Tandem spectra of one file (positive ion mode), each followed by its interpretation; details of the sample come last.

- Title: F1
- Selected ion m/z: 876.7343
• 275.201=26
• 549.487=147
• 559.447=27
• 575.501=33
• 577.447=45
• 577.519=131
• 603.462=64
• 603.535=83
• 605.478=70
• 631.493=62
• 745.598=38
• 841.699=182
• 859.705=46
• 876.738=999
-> Mass differences fit NH3 to 859.705, H2O + NH3 to 841.699. Retention time: 9.0 min.

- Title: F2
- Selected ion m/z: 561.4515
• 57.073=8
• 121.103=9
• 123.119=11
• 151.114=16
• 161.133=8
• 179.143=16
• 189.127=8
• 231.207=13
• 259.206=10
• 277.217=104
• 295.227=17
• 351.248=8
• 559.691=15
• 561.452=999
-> Small ions: 161.133 C12H17+. Retention time: 9.1 min.

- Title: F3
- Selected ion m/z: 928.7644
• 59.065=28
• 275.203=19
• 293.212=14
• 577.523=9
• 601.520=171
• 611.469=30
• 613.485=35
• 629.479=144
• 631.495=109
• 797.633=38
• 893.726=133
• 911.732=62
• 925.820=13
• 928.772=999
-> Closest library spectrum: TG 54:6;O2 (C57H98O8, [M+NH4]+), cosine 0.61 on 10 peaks; too weak to name it. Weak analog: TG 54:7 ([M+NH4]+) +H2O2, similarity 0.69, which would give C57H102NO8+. Mass differences fit H2O + NH3 to 893.726. Retention time: 9.2 min.

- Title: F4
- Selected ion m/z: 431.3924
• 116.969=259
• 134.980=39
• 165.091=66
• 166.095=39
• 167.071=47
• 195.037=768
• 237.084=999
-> Best ion formula, uncertain: C29H51O2+. Some main peaks are unassigned, so the spectrum may be mixed. Retention time: 9.5 min.

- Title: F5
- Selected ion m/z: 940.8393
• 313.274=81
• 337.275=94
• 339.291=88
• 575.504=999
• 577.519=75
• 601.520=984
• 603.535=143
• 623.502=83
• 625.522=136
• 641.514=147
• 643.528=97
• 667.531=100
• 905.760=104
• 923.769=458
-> Likely formula C60H106O6 ([M+NH4]+, ion C60H110NO6+). Confidence 0.84. Retention time: 9.7 min.
Peaks: 313.274 C19H37O3+ | 337.275 C21H37O3+ | 339.291 C21H39O3+ | 575.504 C37H67O4+ | 577.519 C37H69O4+ | 601.520 C39H69O4+ | 603.535 C39H71O4+ | 625.522 C41H69O4+ | 641.514 C41H69O5+ | 643.528 C41H71O5+

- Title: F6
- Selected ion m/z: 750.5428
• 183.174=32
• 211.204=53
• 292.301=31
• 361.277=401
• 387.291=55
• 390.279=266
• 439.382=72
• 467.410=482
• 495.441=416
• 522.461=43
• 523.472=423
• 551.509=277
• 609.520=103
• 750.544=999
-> A weak lead: PE O-38:6, C43H76NO7P, [M+H]+. Confidence 0.56. Retention time: 9.7 min.
Peaks: 183.174 C12H23O+ | 292.301 C20H38N+ | 387.291 C25H39O3+ | 467.410 C29H55O4+ | 495.441 C31H59O4+ | 523.472 C33H63O4+ | 551.509 C38H65NO+• | 750.544 C43H77NO7P+ precursor

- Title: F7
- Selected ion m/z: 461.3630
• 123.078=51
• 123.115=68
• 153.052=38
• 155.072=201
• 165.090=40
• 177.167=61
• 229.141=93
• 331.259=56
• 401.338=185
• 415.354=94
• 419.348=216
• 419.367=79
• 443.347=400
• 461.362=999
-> Best ion formula, uncertain: C29H49O4+. The call may need more than this one scan. Retention time: 9.9 min.

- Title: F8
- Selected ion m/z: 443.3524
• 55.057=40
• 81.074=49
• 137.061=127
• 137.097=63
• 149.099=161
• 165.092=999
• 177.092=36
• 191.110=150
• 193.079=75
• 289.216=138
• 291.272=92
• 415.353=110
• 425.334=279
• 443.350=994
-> Best ion formula, uncertain: C29H47O3+. Likely class: Prenol lipids. Confidence 0.86. Retention time: 10.1 min.
Ranked candidates: CC(=O)Oc1c(C)c(C)c2c(c1C)CCC(C)(CCC(C)CC(C)C1C(C)(C)C1(C)C)O2 as [M+H]+ 0.10 | 13'-carboxy-alpha-tocopherol, Cc1c(C)c2c(c(C)c1O)CCC(C)(CCCC(C)CCCC(C)CCCC(C)C(=O)O)O2 as [M+H-H2O]+ 0.09 | CCCCCCCCCCCC=CCC1(C)CCc2c(C)c(OC(C)=O)c(C)c(C)c2O1 as [M+H]+ 0.03 | none of these 0.78
Peaks: 137.061 C8H9O2+ | 137.097 C9H13O+ | 165.092 C10H13O2+ | 289.216 C19H29O2+ (C10H18O lost) | 443.350 C29H47O3+ precursor

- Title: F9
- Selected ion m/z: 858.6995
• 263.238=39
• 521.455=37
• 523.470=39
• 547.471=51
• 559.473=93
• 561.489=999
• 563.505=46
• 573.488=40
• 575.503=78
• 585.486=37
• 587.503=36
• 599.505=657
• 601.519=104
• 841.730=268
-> Best ion formula, uncertain: C51H97KNO6+. This ion alone may not settle the call. Confidence 0.81. Retention time: 10.1 min.
Peaks: 547.471 C35H63O4+ | 559.473 C36H63O4+ | 561.489 C36H65O4+ | 563.505 C36H67O4+ | 573.488 C37H65O4+ | 575.503 C37H67O4+ | 601.519 C39H69O4+

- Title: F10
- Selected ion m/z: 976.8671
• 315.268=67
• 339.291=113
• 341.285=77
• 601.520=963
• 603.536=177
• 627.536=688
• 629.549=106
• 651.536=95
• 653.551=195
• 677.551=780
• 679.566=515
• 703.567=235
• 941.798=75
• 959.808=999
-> Best ion formula, uncertain: C62H115NNaO5+. This ion alone may not settle the call. Confidence 0.73. Retention time: 10.4 min.
Peaks: 339.291 C21H39O3+ | 341.285 C24H37O+ | 651.536 C41H72NaO4+ | 677.551 C43H74NaO4+ | 679.566 C43H76NaO4+

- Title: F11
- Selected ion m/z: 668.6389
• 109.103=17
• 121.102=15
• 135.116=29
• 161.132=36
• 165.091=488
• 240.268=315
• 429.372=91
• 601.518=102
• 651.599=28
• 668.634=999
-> Best ion formula, uncertain: C45H82NO2+. Confidence 0.59. Retention time: 10.4 min.
Peaks: 135.116 C10H15+ | 161.132 C12H17+ | 165.091 C10H13O2+ | 240.268 C16H34N+ | 429.372 C29H49O2+ | 668.634 C45H82NO2+ precursor

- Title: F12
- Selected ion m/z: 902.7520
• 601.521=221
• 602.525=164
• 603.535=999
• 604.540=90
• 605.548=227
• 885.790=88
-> Likely formula C55H96O8 ([M+NH4]+, ion C55H100NO8+). Confidence 0.88. Retention time: 10.8 min.
Peaks: 601.521 C39H69O4+ | 602.525 C39H70O4+• | 603.535 C39H71O4+ | 605.548 C39H73O4+

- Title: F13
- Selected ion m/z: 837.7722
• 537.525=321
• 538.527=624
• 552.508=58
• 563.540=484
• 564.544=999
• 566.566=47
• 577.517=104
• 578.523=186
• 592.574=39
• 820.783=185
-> Best ion formula, uncertain: C51H101N2O6+. This ion alone may not settle the call. Retention time: 10.9 min.

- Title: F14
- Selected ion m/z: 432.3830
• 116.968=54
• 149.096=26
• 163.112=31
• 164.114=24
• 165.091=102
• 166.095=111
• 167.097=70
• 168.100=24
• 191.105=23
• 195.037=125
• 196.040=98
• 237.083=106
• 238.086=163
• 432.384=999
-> Unassigned. Retention time: 11.0 min.

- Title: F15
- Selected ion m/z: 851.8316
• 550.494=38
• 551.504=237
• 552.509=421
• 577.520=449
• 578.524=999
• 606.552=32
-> Best ion formula, uncertain: C54H108NO5+. Retention time: 11.0 min.

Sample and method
Species named by the depositors: Homo sapiens/Rattus norvegicus
Run details: method: QTOF positive mode
Data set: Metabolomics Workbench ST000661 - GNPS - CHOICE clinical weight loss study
